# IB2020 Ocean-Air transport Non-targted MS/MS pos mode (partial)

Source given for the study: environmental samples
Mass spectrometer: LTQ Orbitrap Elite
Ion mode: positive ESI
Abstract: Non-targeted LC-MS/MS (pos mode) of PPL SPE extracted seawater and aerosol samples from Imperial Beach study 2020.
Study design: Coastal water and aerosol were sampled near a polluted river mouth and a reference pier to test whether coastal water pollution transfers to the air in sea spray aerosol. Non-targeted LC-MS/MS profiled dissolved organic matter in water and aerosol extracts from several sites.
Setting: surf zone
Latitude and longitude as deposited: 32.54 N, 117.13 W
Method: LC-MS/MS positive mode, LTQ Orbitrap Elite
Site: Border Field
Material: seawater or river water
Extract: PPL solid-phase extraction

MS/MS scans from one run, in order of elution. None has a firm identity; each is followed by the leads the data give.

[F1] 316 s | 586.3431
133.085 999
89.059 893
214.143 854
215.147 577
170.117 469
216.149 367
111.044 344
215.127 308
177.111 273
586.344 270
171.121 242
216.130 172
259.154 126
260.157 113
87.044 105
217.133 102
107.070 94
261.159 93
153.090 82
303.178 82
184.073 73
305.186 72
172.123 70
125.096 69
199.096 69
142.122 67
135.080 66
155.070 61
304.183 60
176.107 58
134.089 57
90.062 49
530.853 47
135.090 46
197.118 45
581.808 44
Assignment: Fragments: 214.143 C11H20NO3+, 170.117 C9H16NO2+, 89.059 C4H9O2+. Best ion formula, uncertain: C26H52NO13+.

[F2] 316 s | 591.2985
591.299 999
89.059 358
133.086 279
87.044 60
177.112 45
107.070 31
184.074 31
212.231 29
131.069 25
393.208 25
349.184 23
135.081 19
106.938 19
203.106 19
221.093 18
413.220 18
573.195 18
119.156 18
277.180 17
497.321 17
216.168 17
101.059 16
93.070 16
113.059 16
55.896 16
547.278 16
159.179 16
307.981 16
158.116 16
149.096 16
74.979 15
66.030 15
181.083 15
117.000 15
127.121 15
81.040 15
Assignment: By mass alone: 107.070 C4H11O3+, 89.059 C4H9O2+, 87.044 C4H7O2+. Often a marker: 89.059 (polyethylene glycol unit); isomers are possible.

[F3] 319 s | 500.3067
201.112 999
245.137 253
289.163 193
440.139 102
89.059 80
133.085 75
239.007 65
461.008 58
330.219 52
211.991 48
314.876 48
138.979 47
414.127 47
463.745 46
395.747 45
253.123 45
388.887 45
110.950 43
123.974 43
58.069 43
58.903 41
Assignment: By mass alone: 89.059 C4H9O2+.

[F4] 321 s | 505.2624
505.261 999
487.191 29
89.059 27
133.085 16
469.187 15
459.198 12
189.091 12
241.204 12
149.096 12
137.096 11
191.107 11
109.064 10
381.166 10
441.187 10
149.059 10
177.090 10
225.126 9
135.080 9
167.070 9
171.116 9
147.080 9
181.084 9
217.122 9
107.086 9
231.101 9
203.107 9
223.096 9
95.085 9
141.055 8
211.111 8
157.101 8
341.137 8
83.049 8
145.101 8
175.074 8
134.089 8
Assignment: Likely formula C22H42O11 ([M+Na]+, ion C22H42NaO11+). Another ion of the same compound would help confirm this.

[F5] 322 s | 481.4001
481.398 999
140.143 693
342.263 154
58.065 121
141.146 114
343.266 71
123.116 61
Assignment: Assigned ions: 342.263 C19H36NO4+, 140.143 C9H18N+. Likely formula C28H52N2O4 ([M+H]+, ion C28H53N2O4+).
Chance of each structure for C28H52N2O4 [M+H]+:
30% Bis(2,2,6,6-tetramethyl-4-piperidyl)sebacate, CC1(C)CC(OC(=O)CCCCCCCCC(=O)OC2CC(C)(C)NC(C)(C)C2)CC(C)(C)N1
4% CCCCCCCC(C(=O)OC1CC(C)(C)NC(C)(C)C1)C(=O)OC1CC(C)(C)NC(C)(C)C1
66% other

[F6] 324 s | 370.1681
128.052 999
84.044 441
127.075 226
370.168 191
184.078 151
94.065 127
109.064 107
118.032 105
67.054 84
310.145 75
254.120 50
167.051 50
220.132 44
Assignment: Likely formula C18H27NO5S ([M+H]+, ion C18H28NO5S+).

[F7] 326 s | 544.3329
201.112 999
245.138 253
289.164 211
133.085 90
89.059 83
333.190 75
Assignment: Assigned ions: 245.138 C12H21O5+, 201.112 C10H17O4+. Tentatively O=C(CCCCCCC(=O)OCCOCCOCCOCCO)OCCOCCOCCOCCO (C24H46O12, [M+NH4]+).
Chance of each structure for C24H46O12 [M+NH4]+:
62% O=C(CCCCCCC(=O)OCCOCCOCCOCCO)OCCOCCOCCOCCO
38% other

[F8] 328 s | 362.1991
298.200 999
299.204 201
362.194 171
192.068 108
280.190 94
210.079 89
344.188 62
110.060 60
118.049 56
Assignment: Best ion formula, uncertain: C17H32NO5S+. A better scan would help confirm this.

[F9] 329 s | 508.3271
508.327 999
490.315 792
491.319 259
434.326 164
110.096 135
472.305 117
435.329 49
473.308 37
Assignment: Neutral losses: H2O to 490.315, 2 H2O to 472.305, C2H2O3 to 434.326. Main product ions: 490.315 C28H44NO6+, 472.305 C28H42NO5+, 434.326 C26H44NO4+, 110.096 C7H12N+. Likely formula C28H45NO7 ([M+H]+, ion C28H46NO7+).

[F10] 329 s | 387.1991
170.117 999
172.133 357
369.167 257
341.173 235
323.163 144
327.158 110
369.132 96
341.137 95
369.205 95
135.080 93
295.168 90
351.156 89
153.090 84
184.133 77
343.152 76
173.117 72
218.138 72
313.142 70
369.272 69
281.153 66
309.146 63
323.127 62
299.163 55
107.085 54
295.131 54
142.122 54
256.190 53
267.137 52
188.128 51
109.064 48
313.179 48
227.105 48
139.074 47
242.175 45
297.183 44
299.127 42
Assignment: By mass alone: 172.133 C9H18NO2+, 170.117 C9H16NO2+, 142.122 C8H16NO+, 135.080 C9H11O+, 107.085 C8H11+.

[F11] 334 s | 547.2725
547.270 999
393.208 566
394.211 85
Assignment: Best ion formula, uncertain: C24H44NaO12+.

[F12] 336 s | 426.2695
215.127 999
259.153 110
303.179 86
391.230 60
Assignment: Fragment formulas: 391.230 C19H35O8+, 215.127 C11H19O4+. Likely formula C19H36O9 ([M+NH4]+, ion C19H40NO9+).
Chance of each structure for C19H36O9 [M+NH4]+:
21% O=C(O)CCCCCCCC(=O)OCCOCCOCCOCCOCCO (in silico)
79% other

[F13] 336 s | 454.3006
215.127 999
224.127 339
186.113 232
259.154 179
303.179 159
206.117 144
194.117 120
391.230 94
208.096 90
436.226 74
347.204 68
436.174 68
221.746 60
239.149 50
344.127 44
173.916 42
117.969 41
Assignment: Assigned ions: 391.230 C19H35O8+, 224.127 C12H18NO3+, 215.127 C11H19O4+, 206.117 C12H16NO2+, 194.117 C11H16NO2+, 186.113 C9H16NO3+. Best ion formula, uncertain: C21H44NO9+.

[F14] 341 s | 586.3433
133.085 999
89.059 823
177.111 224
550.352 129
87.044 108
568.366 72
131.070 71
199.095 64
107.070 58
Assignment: Assigned ions: 199.095 C10H15O4+, 177.111 C8H17O4+, 131.070 C6H11O3+, 107.070 C4H11O3+, 89.059 C4H9O2+, 87.044 C4H7O2+. Likely formula C26H48O13 ([M+NH4]+, ion C26H52NO13+).

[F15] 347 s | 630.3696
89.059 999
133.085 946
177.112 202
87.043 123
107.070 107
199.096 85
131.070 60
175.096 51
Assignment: Fragments: 177.112 C8H17O4+, 107.070 C4H11O3+, 89.059 C4H9O2+, 87.043 C4H7O2+. Best ion formula, uncertain: C28H56NO14+.

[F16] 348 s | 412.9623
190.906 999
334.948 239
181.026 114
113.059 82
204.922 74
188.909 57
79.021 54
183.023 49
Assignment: Reads as inorganic or metal-containing ion.
